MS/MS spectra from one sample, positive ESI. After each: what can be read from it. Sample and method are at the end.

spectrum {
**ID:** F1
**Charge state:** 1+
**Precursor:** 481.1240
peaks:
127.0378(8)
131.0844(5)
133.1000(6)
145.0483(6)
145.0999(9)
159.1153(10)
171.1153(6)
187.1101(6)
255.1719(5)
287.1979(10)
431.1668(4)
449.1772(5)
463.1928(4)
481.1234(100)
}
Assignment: Small ions: 171.1153 C13H15+, 159.1153 C12H15+, 145.0999 C11H13+, 145.0483 C6H9O4+, 133.1000 C10H13+, 131.0844 C10H11+, 127.0378 C6H7O3+. Formula: undetermined. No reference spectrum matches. Retention time: 427 s.

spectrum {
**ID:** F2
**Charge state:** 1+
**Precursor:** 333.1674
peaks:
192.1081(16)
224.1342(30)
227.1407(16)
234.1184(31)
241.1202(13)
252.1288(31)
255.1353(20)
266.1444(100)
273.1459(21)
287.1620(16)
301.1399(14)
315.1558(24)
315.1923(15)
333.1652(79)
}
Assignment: Ion formula C19H25O5+; adduct and structure open. Retention time: 437 s.

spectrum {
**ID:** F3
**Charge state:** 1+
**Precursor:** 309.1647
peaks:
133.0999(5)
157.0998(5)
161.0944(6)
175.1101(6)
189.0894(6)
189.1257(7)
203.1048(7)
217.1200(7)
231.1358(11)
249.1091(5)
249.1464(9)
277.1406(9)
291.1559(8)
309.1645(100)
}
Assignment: Likely formula C15H26O5 ([M+Na]+, ion C15H26NaO5+). This ion alone may not settle the call. Retention time: 443 s.
Peaks:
- 133.0999 C10H13+
- 157.0998 C12H13+
- 161.0944 C11H13O+
- 175.1101 C12H15O+
- 189.0894 C12H13O2+
- 189.1257 C13H17O+
- 203.1048 C13H15O2+
- 217.1200 C14H17O2+ (loss of CH9NaO3)
- 231.1358 C15H19O2+ (loss of H7NaO3)
- 249.1464 C15H21O3+ (loss of H5NaO2)
- 309.1645 C15H26NaO5+ precursor

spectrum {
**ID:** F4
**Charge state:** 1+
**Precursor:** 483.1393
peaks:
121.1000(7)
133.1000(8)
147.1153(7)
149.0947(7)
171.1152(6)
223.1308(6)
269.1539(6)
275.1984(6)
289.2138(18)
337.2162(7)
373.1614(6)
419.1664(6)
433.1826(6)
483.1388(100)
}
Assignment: Small ions: 171.1152 C13H15+, 149.0947 C10H13O+, 147.1153 C11H15+, 133.1000 C10H13+, 121.1000 C9H13+. Formula: undetermined. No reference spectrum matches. Retention time: 446 s.

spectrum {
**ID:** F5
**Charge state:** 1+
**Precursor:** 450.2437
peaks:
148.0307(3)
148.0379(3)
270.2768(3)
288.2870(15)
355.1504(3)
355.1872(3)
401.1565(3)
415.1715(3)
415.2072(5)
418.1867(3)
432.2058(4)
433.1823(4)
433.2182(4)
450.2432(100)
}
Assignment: Ion formula probably C22H37NNaO7+. This ion alone may not settle the call. Retention time: 449 s.

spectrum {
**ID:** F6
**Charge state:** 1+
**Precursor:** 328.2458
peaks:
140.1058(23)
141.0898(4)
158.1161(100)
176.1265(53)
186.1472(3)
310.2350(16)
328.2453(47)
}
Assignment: [M+H]+ of C18H33NO4; probably CC(C)CC1NC(=O)CCCCCCCC(C)OC(=O)CC1O or a near isomer. Retention time: 463 s.
Possible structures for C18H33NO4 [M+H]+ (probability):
- 16% CC(C)CC1NC(=O)CCCCCCCC(C)OC(=O)CC1O
- 84% not listed
Peaks:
- 140.1058 C8H14NO+
- 158.1161 C8H16NO2+
- 176.1265 C8H18NO3+
- 310.2350 C18H32NO3+ (loss of H2O)
- 328.2453 C18H34NO4+ precursor

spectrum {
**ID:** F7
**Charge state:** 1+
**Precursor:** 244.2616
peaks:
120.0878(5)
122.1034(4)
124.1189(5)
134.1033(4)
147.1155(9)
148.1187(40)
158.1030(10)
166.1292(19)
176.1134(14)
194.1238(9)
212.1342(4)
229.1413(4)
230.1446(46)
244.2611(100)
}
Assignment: Ion formula probably C15H34NO+. Some main peaks are unassigned, so the spectrum may be mixed. Retention time: 467 s.

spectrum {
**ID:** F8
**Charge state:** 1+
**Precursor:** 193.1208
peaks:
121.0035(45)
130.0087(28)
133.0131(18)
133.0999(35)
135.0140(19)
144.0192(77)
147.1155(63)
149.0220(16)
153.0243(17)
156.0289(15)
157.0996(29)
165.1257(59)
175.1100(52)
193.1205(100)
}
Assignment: Ion formula C12H17O2+; adduct and structure open. Retention time: 472 s.
Peaks:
- 133.0999 C10H13+ (loss of C2H4O2)
- 147.1155 C11H15+ (loss of CH2O2)
- 157.0996 C12H13+ (loss of 2 H2O)
- 165.1257 C11H17O+ (loss of CO)
- 175.1100 C12H15O+ (loss of H2O)
- 193.1205 C12H17O2+ precursor

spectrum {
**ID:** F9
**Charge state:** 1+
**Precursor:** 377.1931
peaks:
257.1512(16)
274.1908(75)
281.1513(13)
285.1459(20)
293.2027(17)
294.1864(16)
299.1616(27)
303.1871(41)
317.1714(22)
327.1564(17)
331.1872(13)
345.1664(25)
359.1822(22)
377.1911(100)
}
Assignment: Likely formula C21H28O6 ([M+H]+, ion C21H29O6+). Retention time: 494 s.
Peaks:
- 257.1512 C17H21O2+
- 274.1908 C18H26O2+•
- 281.1513 C19H21O2+ (loss of C2H8O4)
- 285.1459 C18H21O3+ (loss of C3H8O3)
- 299.1616 C19H23O3+ (loss of C2H6O3)
- 317.1714 C19H25O4+ (loss of C2H4O2)
- 327.1564 C20H23O4+ (loss of CH6O2)
- 331.1872 C20H27O4+ (loss of CH2O2)
- 345.1664 C20H25O5+ (loss of CH4O)
- 359.1822 C21H27O5+ (loss of H2O)
- 377.1911 C21H29O6+ precursor

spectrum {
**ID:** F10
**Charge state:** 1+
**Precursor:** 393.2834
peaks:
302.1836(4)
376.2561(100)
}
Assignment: Ion formula probably C21H37N4O3+. This ion alone may not settle the call. Retention time: 496 s.
Peaks:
- 376.2561 C21H34N3O3+ (loss of NH3)

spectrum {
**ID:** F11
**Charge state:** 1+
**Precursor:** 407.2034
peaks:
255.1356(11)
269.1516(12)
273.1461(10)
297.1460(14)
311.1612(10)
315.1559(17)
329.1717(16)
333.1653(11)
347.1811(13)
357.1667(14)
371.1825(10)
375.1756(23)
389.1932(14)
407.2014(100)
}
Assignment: Likely formula C22H30O7 ([M+H]+, ion C22H31O7+). Retention time: 506 s.
Peaks:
- 255.1356 C17H19O2+
- 269.1516 C18H21O2+
- 273.1461 C17H21O3+
- 297.1460 C19H21O3+
- 311.1612 C20H23O3+ (loss of C2H8O4)
- 315.1559 C19H23O4+ (loss of C3H8O3)
- 329.1717 C20H25O4+ (loss of C2H6O3)
- 357.1667 C21H25O5+ (loss of CH6O2)
- 371.1825 C22H27O5+ (loss of 2 H2O)
- 389.1932 C22H29O6+ (loss of H2O)
- 407.2014 C22H31O7+ precursor

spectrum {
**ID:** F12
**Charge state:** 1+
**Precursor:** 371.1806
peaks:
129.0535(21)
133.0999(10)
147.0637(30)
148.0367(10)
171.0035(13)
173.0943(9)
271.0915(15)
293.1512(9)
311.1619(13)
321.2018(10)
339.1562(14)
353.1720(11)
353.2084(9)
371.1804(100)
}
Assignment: Small ions: 147.0637 C6H11O4+, 133.0999 C10H13+, 129.0535 C6H9O3+. Candidate ion formulas, none certain: C20H28NaO5+ (score 0.10, explains 67%). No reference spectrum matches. Retention time: 515 s.

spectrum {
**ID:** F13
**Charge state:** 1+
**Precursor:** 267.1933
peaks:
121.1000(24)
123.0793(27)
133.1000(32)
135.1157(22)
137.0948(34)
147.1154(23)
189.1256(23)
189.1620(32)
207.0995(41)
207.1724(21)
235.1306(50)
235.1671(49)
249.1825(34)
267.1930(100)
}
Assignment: Ion formula C16H27O3+; adduct and structure open. Retention time: 536 s.
Peaks:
- 121.1000 C9H13+
- 123.0793 C8H11O+
- 133.1000 C10H13+
- 135.1157 C10H15+
- 137.0948 C9H13O+
- 147.1154 C11H15+
- 189.1256 C13H17O+ (loss of C3H10O2)
- 189.1620 C14H21+ (loss of C2H6O3)
- 207.1724 C14H23O+ (loss of C2H4O2)
- 235.1671 C15H23O2+ (loss of CH4O)
- 249.1825 C16H25O2+ (loss of H2O)
- 267.1930 C16H27O3+ precursor

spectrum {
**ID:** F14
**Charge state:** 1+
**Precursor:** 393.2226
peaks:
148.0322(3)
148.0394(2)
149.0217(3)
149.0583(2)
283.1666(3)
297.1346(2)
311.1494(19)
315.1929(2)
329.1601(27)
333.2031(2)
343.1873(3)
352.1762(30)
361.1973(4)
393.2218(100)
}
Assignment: Formula: undetermined. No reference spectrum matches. Retention time: 558 s.

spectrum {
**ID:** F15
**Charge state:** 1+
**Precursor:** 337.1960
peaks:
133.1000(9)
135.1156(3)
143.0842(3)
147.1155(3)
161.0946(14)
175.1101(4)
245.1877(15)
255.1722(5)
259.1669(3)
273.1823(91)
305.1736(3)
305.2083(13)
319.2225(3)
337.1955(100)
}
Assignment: Ion formula probably C17H30NaO5+. This ion alone may not settle the call. Retention time: 561 s.

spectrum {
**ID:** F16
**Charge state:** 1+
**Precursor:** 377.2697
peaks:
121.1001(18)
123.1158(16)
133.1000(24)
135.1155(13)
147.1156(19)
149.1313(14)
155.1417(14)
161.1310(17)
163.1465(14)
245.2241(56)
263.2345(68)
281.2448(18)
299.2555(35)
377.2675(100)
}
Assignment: Candidate ion formulas, none certain: C20H41O4S+ (score 0.84, explains 88%). The first would be C20H40O4S as [M+H]+. If C20H41O4S+: peaks explained: 299.2555 C18H35O3+, 281.2448 C18H33O2+, 263.2345 C18H31O+, 245.2241 C18H29+, 163.1465 C12H19+, 161.1310 C12H17+, 155.1417 C10H19O+, 149.1313 C11H17+, 147.1156 C11H15+, 135.1155 C10H15+, 133.1000 C10H13+, 123.1158 C9H15+, 121.1001 C9H13+. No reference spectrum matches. Retention time: 567 s.

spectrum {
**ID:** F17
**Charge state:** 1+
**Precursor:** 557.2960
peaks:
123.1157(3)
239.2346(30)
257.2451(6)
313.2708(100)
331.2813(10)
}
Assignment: A weak lead: SQMG 16:0, C25H48O11S, [M+H]+. Retention time: 571 s.
Peaks:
- 239.2346 C16H31O+
- 257.2451 C16H33O2+
- 313.2708 C19H37O3+
- 331.2813 C19H39O4+

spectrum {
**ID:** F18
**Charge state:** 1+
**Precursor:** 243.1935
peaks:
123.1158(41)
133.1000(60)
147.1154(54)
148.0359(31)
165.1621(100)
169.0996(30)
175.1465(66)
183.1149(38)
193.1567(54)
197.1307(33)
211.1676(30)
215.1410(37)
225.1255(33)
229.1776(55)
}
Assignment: Likely formula C14H26O3 ([M+H]+, ion C14H27O3+). Retention time: 572 s.
Peaks:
- 123.1158 C9H15+
- 133.1000 C10H13+
- 147.1154 C11H15+ (loss of C3H12O3)
- 165.1621 C12H21+ (loss of C2H6O3)
- 175.1465 C13H19+ (loss of CH8O3)
- 193.1567 C13H21O+ (loss of CH6O2)
- 211.1676 C13H23O2+ (loss of CH4O)
- 229.1776 C13H25O3+ (loss of CH2)

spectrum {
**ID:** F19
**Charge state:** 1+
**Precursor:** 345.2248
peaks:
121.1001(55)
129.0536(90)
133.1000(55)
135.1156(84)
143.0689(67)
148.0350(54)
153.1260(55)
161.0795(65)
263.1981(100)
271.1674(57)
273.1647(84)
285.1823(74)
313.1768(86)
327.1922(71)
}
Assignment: Ion formula probably C18H33O6+. This ion alone may not settle the call. Retention time: 578 s.
Peaks:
- 121.1001 C9H13+
- 129.0536 C6H9O3+
- 133.1000 C10H13+
- 135.1156 C10H15+
- 143.0689 C7H11O3+
- 153.1260 C10H17O+
- 161.0795 C7H13O4+
- 263.1981 C17H27O2+ (loss of CH6O4)

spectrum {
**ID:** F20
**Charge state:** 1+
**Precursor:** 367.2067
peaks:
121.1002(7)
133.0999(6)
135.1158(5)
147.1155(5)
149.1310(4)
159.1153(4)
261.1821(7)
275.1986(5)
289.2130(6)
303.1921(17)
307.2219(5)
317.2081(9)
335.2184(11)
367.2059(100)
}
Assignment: Ion formula probably C18H32NaO6+. This ion alone may not settle the call. Retention time: 579 s.
Peaks:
- 121.1002 C9H13+
- 133.0999 C10H13+
- 135.1158 C10H15+
- 147.1155 C11H15+
- 149.1310 C11H17+
- 159.1153 C12H15+
- 261.1821 C17H25O2+
- 275.1986 C18H27O2+ (loss of H5NaO4)
- 367.2059 C18H32NaO6+ precursor

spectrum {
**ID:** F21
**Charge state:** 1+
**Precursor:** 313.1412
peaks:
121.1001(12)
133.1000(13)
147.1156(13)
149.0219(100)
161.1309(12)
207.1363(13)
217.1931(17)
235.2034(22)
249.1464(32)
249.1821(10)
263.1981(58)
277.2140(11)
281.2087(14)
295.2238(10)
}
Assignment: Likely formula C19H20O4 ([M+H]+, ion C19H21O4+). Retention time: 585 s.

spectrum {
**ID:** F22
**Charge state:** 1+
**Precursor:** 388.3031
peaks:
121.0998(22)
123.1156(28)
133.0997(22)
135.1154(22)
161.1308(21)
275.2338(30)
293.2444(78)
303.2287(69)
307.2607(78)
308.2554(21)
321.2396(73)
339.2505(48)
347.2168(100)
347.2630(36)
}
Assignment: Ion formula C21H42NO5+; adduct and structure open. Retention time: 587 s.
Peaks:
- 121.0998 C9H13+
- 123.1156 C9H15+
- 133.0997 C10H13+
- 135.1154 C10H15+
- 161.1308 C12H17+
- 275.2338 C19H31O+
- 293.2444 C19H33O2+ (loss of C2H9NO3)
- 303.2287 C20H31O2+ (loss of CH11NO3)
- 307.2607 C20H35O2+ (loss of CH7NO3)
- 308.2554 C19H34NO2+ (loss of C2H8O3)
- 321.2396 C20H33O3+ (loss of CH9NO2)
- 339.2505 C20H35O4+ (loss of CH7NO)

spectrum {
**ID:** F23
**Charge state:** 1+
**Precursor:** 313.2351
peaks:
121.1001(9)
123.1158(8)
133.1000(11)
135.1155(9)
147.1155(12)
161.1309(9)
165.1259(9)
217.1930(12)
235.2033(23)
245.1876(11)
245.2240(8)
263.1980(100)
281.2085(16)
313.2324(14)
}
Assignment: Likely formula C18H32O4 ([M+H]+, ion C18H33O4+). Retention time: 591 s.
Peaks:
- 121.1001 C9H13+
- 123.1158 C9H15+
- 133.1000 C10H13+
- 135.1155 C10H15+
- 147.1155 C11H15+
- 161.1309 C12H17+
- 165.1259 C11H17O+
- 217.1930 C16H25+ (loss of C2H8O4)
- 235.2033 C16H27O+ (loss of C2H6O3)
- 245.1876 C17H25O+ (loss of CH8O3)
- 263.1980 C17H27O2+ (loss of CH6O2)
- 281.2085 C17H29O3+ (loss of CH4O)
- 313.2324 C18H33O4+ precursor

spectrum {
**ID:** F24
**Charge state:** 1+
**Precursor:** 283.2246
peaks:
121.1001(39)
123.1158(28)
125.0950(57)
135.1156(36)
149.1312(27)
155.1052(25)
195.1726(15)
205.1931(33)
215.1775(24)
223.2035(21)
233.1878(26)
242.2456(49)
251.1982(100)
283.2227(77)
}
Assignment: A weak lead: FA 16:2;O methyl ester, C17H30O3, [M+H]+. Retention time: 611 s.
Peaks:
- 121.1001 C9H13+
- 123.1158 C9H15+
- 125.0950 C8H13O+
- 135.1156 C10H15+
- 149.1312 C11H17+
- 155.1052 C9H15O2+
- 195.1726 C13H23O+ (loss of C4H8O2)
- 205.1931 C15H25+ (loss of C2H6O3)
- 215.1775 C16H23+ (loss of CH8O3)
- 223.2035 C15H27O+ (loss of C2H4O2)
- 233.1878 C16H25O+ (loss of CH6O2)
- 251.1982 C16H27O2+ (loss of CH4O)
- 283.2227 C17H31O3+ precursor

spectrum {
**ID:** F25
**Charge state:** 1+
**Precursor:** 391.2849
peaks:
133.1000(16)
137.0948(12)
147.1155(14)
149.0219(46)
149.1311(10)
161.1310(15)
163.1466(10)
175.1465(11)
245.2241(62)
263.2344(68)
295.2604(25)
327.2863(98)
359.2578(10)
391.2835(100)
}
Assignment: Candidate ion formulas, none certain: C21H43O4S+ (score 0.51, explains 100%). The first would be C21H42O4S as [M+H]+. If C21H43O4S+: assigned ions: 359.2578 C20H39O3S+, 327.2863 C20H39O3+, 295.2604 C19H35O2+, 263.2344 C18H31O+, 245.2241 C18H29+, 175.1465 C13H19+, 163.1466 C12H19+, 161.1310 C12H17+, 149.1311 C11H17+, 147.1155 C11H15+, 137.0948 C9H13O+, 133.1000 C10H13+. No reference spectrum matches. Retention time: 613 s.

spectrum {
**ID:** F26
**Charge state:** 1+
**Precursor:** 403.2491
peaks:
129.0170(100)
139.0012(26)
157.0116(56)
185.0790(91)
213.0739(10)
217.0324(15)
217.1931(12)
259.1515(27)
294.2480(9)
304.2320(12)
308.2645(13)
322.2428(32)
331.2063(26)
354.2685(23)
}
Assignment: Small ions: 157.0116 C6H5O5+, 129.0170 C5H5O4+. Formula: undetermined. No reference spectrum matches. Retention time: 624 s.

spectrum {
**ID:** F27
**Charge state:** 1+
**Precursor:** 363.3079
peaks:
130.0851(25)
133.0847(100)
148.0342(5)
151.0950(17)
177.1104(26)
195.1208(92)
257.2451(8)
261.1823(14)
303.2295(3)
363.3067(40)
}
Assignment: Likely formula C20H42O5 ([M+H]+, ion C20H43O5+). Likely class: Organooxygen compounds. Retention time: 628 s.
Possible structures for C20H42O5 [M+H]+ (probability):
- 30% 3,6,9,12-Tetraoxatetracosan-1-ol, CCCCCCCCCCCCOCCOCCOCCOCCO
- 4% 2-[2-[2-[2-(10-methylundecoxy)ethoxy]ethoxy]ethoxy]ethanol, CC(C)CCCCCCCCCOCCOCCOCCOCCO
- 66% not listed
Peaks:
- 151.0950 C6H15O4+
- 195.1208 C8H19O5+
- 257.2451 C16H33O2+
- 363.3067 C20H43O5+ precursor

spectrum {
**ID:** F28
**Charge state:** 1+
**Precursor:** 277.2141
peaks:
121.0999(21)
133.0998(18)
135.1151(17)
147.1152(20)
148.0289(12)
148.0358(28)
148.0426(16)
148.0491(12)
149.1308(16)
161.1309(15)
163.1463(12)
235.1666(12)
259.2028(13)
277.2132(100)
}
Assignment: Ion formula C18H29O2+; adduct and structure open. Retention time: 632 s.
Peaks:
- 121.0999 C9H13+
- 133.0998 C10H13+
- 135.1151 C10H15+
- 147.1152 C11H15+
- 149.1308 C11H17+
- 161.1309 C12H17+
- 163.1463 C12H19+
- 235.1666 C15H23O2+ (loss of C3H6)
- 259.2028 C18H27O+ (loss of H2O)
- 277.2132 C18H29O2+ precursor

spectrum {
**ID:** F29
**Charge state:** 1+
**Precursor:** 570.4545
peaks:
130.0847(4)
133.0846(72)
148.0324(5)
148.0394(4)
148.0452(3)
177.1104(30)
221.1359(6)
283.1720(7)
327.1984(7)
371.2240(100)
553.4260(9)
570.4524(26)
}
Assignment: Likely formula C29H60O9 ([M+NH4]+, ion C29H64NO9+). This scan alone may not settle the call. Retention time: 644 s.
Possible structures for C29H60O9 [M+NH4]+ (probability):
- 19% CCCCCCCCCCCC(C)OCCOCCOCCOCCOCCOCCOCCOCCO
- 5% CCCCCCCCCCCCCOCCOCCOCCOCCOCCOCCOCCOCCO
- 76% not listed
Peaks:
- 133.0846 C6H13O3+
- 177.1104 C8H17O4+
- 221.1359 C10H21O5+
- 283.1720 C12H27O7+
- 327.1984 C14H31O8+
- 371.2240 C16H35O9+
- 553.4260 C29H61O9+ (loss of NH3)
- 570.4524 C29H64NO9+ precursor

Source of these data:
Listed for the study as a whole: Synechococcus, environmental samples
Mass spectrometer: Orbitrap Fusion
Preparation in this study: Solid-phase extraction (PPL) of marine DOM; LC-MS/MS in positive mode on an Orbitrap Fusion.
Sample: method: positive mode MS2, Orbitrap Fusion; material: algal extract diluted in marine DOM
Title: DOM Interlab-LCMS 2021 - lab20
Keywords: DOM, Inter-Lab study
